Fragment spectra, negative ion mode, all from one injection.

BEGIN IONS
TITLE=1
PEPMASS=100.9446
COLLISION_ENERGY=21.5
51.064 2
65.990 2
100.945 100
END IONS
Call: Reads as inorganic or metal-containing ion. A better scan would help confirm this. (p = 0.78) The spectrum may be mixed. Eluted at 2187 s.

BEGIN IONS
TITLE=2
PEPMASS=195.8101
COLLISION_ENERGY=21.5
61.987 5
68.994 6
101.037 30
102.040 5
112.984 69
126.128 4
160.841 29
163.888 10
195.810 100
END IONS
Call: Reads as inorganic or metal-containing ion. (p = 0.80). Eluted at 2187 s.

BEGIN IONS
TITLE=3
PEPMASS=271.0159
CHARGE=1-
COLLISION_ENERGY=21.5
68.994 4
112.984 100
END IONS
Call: Reads as inorganic or metal-containing ion. (p = 0.80). Eluted at 2187 s.

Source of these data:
Sample origin: Solanum lycopersicum
Acquired on: Thermo Q Exactive Plus Orbitrap
Strain: Moneymaker
Extract: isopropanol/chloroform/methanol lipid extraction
Method: C30 reversed phase, negative mode
Material: roots
Treatment: control (no waterlogging)
Title: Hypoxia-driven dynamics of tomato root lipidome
